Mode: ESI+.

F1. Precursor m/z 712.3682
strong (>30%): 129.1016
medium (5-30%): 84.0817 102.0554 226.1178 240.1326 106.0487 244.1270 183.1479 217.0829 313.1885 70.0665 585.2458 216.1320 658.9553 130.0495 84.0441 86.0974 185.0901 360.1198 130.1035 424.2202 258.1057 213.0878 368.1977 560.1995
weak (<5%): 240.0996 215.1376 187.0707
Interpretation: Small ions: 130.0495 C5H8NO3+, 106.0487 C3H8NO3+, 102.0554 C4H8NO2+, 84.0441 C4H6NO+. Formula: undetermined. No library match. Retention 2.9 min.

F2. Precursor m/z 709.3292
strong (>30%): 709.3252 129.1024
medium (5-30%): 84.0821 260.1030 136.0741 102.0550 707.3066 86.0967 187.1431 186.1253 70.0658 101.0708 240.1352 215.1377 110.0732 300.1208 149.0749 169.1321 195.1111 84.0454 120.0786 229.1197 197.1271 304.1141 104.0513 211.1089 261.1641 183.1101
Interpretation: Small ions: 129.1024 C6H13N2O+, 102.0550 C4H8NO2+, 101.0708 C4H9N2O+, 86.0967 C5H12N+, 70.0658 C4H8N+. Commonly read as 86.0967 (leucine or isoleucine immonium), 70.0658 (proline immonium), though other structures fit. Formula: undetermined. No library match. Retention 3.9 min.

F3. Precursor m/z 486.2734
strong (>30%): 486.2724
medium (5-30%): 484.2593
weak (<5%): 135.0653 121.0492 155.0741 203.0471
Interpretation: Tentative formulas, best first: C21H46NO7P2+ (100% of fragment height). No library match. Retention 4.6 min.

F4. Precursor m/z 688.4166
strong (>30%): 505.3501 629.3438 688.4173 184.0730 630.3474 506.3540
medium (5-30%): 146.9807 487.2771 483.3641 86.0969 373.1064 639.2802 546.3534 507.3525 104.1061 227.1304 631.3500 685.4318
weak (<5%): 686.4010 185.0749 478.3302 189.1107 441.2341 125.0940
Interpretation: Tentatively the lipid PC 25:1;O2 (C33H64NO10P, [M+Na]+). Retention 7.0 min.
Peak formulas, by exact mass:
  688.4173 precursor
  629.3438 C30H55NaO10P+ (loss of C3H9N)
  487.2771 C23H45NaO7P+
  478.3302 C24H49NO6P+
  146.9807 C2H5NaO4P+
  104.1061 C5H14NO+
  86.0969 C5H12N+

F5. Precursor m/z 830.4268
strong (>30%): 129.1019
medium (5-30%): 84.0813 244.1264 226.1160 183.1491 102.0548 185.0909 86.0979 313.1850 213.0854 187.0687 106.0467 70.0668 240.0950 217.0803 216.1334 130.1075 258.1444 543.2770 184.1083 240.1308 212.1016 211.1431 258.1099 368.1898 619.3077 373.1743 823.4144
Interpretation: Small ions: 102.0548 C4H8NO2+, 84.0813 C5H10N+. Commonly read as 84.0813 (lysine or pipecolate immonium), though other structures fit. Formula: undetermined. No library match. Retention 2.9 min.

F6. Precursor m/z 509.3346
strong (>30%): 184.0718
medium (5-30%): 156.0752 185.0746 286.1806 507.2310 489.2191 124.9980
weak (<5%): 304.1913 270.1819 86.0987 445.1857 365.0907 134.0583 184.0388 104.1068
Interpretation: Ion formula probably C24H50N2O7P+. Retention 6.0 min.
Peak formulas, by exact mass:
  270.1819 C11H29NO4P+
  184.0718 C5H15NO4P+
  124.9980 C4HN2O3+
Possible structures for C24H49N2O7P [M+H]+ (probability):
  CCCCCCCCCCCCCCCC(=O)NC(COP(=O)([O-])OCC[N+](C)(C)C)C(=O)O, p=36%
  not listed, p=64%

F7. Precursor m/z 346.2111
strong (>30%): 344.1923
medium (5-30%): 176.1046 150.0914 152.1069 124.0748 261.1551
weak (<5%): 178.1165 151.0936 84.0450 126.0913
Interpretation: Small ions: 152.1069 C9H14NO+, 150.0914 C9H12NO+. Formula: undetermined. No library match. Retention 2.8 min.

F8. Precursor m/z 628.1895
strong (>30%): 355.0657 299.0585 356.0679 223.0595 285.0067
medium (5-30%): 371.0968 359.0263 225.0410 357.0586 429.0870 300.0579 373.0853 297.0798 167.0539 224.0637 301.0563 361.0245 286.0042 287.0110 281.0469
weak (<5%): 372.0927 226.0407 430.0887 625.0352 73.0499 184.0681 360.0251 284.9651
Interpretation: Reads as siloxane background ion. Retention 9.0 min.

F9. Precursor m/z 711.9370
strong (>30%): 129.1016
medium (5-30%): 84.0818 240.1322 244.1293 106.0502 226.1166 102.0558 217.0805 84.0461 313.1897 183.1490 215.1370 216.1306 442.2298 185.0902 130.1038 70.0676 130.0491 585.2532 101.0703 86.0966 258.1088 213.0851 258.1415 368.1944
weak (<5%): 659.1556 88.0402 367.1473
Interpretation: Small ions: 130.0491 C5H8NO3+, 106.0502 C3H8NO3+, 101.0703 C4H9N2O+, 86.0966 C5H12N+. Formula: undetermined. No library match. Retention 2.9 min.

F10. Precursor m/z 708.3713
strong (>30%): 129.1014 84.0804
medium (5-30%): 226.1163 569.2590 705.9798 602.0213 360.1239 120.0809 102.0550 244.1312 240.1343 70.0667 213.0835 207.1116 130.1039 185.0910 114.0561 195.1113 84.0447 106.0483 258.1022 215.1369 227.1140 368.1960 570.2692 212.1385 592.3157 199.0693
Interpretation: Small ions: 120.0809 C8H10N+, 102.0550 C4H8NO2+, 84.0804 C5H10N+, 84.0447 C4H6NO+. Commonly read as 120.0809 (phenylalanine immonium), 84.0804 (lysine or pipecolate immonium), though other structures fit. Formula: undetermined. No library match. Retention 2.9 min.

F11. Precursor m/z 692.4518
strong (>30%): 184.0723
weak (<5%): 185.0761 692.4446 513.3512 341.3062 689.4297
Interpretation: Ion formula probably C35H67NO10P+. Retention 7.1 min.
Peak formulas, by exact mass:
  692.4446 precursor
  184.0723 C5H15NO4P+

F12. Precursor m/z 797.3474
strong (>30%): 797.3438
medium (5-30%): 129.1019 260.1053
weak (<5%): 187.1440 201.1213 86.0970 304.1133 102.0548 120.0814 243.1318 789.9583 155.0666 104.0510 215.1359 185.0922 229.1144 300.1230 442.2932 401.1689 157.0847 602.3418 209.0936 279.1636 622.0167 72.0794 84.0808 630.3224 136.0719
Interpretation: Small ions: 120.0814 C8H10N+, 102.0548 C4H8NO2+, 86.0970 C5H12N+, 84.0808 C5H10N+. Commonly read as 120.0814 (phenylalanine immonium), 86.0970 (leucine or isoleucine immonium), though other structures fit. Formula: undetermined. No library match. Retention 4.0 min.

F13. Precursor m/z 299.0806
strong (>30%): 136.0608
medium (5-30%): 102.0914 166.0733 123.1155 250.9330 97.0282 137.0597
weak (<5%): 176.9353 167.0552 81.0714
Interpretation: Tentative formulas, best first: C11H15N4O4S+ (72% of fragment height). The first would be C11H14N4O4S as [M+H]+. Assuming C11H15N4O4S+: peaks explained: 167.0552 C6H7N4O2+, 137.0597 C8H9O2+, 136.0608 C4H10NO4+, 102.0914 C5H12NO+, 97.0282 C5H5O2+. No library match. Retention 0.5 min.

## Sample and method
Sample origin: Mus musculus
Mass spectrometer: impact
Study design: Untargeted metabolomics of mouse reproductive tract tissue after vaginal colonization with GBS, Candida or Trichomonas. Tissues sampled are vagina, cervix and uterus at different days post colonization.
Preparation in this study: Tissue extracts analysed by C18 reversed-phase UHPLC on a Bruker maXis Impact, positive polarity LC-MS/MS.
Method: C18 RP-UHPLC positive maXis Impact
Treatment: Trichomonas colonization
Material: uterus
